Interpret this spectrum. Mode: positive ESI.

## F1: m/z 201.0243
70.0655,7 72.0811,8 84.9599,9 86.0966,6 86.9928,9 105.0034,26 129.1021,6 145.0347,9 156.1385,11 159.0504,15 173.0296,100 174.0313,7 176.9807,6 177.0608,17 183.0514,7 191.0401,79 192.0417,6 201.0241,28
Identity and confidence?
Mass differences fit CO to 173.0296. tR 0.5 min.

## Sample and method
Organism or sample type: Homo sapiens
Acquired on: Q Exactive
Study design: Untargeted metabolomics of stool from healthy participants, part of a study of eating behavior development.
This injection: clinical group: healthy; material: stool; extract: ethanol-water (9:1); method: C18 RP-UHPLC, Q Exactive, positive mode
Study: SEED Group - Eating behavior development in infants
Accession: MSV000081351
